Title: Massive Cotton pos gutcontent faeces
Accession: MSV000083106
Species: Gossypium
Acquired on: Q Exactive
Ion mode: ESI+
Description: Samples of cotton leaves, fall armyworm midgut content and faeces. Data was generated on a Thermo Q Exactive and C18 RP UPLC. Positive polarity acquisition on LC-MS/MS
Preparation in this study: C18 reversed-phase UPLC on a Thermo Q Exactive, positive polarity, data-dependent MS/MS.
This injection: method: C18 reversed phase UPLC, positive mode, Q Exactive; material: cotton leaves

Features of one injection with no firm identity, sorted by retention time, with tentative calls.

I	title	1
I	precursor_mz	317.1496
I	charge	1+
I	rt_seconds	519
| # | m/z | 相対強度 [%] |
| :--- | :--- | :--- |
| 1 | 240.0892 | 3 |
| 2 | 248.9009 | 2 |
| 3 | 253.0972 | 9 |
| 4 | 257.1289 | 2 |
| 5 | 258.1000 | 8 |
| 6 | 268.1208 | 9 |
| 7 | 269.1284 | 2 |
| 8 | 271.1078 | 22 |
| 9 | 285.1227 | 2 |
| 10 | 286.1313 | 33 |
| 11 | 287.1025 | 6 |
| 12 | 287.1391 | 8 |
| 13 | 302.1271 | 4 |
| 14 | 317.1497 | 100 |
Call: Ion formula probably C17H21N2O4+. Estimated probability 0.58.
Peak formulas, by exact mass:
m/z 253.0972 C15H13N2O2+ loss of C2H8O2
m/z 257.1289 C15H17N2O2+ loss of C2H4O2
m/z 258.1000 C14H14N2O3+•
m/z 268.1208 C16H16N2O2+•
m/z 271.1078 C15H15N2O3+ loss of C2H6O
m/z 286.1313 C16H18N2O3+•
m/z 287.1391 C16H19N2O3+ loss of CH2O
m/z 302.1271 C16H18N2O4+•
m/z 317.1497 precursor

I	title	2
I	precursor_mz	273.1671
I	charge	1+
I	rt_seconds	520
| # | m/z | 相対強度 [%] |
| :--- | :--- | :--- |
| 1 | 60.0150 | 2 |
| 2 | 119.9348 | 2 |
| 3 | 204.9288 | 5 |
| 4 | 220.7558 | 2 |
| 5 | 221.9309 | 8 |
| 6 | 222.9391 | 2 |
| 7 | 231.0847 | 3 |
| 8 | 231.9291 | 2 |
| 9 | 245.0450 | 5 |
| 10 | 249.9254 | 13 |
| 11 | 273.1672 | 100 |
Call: Reads as inorganic or metal-containing ion. Estimated probability 0.80.

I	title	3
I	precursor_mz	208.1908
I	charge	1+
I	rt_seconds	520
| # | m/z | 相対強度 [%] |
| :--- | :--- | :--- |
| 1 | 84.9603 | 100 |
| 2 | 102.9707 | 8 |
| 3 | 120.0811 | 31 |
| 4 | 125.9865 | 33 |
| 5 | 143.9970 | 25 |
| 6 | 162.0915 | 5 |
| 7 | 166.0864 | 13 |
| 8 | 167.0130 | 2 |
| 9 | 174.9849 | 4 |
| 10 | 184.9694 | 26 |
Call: Reads as inorganic or metal-containing ion. A better scan would help confirm this. Estimated probability 0.78.

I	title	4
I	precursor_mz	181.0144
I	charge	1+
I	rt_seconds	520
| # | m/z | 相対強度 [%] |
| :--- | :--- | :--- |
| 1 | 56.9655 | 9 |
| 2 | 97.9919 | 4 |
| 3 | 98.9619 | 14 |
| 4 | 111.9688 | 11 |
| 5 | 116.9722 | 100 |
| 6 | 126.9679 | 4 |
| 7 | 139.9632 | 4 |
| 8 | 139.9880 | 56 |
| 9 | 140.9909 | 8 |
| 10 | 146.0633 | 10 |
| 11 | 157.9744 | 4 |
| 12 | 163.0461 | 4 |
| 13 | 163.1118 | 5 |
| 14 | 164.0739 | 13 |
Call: Reads as inorganic or metal-containing ion. Estimated probability 0.80.

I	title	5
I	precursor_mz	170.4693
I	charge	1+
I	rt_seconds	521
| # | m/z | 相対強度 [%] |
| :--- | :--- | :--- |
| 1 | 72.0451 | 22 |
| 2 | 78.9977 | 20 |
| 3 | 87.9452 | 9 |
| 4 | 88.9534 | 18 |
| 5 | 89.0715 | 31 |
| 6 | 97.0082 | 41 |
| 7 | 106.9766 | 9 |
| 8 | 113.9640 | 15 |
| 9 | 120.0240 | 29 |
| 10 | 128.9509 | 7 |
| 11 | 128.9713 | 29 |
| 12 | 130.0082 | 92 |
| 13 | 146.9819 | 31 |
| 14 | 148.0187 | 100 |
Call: No formula scored well. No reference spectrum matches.

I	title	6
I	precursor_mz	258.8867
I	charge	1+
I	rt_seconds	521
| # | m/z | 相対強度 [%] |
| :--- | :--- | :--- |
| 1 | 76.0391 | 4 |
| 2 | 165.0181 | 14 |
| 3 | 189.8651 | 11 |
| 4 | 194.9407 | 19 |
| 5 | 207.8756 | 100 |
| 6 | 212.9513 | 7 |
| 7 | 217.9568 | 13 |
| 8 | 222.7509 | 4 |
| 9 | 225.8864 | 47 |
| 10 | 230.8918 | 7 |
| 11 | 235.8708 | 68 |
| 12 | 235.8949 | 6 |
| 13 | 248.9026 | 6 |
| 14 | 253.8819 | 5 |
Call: Probably not a sample metabolite as such: iron adduct ion, Fe2C4H5NO5+. Estimated probability 0.76.

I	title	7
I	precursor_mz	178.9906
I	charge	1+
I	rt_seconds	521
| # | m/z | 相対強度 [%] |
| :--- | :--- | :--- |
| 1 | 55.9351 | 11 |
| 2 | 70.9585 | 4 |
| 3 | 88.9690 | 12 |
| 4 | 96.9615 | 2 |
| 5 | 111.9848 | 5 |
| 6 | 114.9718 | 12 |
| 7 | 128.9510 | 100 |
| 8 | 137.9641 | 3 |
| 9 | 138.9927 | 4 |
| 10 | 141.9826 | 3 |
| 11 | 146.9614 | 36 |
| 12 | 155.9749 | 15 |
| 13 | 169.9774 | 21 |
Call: Reads as inorganic or metal-containing ion. Estimated probability 0.80.

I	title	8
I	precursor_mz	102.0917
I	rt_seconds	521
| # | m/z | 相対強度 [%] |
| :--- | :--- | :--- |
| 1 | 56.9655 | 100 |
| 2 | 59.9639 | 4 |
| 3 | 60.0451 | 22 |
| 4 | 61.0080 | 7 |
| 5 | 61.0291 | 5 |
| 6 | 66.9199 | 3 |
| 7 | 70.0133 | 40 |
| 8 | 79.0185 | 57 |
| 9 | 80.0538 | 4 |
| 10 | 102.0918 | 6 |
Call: Ion formula probably C5H12NO+. Another ion of the same compound would help confirm this. Much of the strong signal is not assigned to this ion.
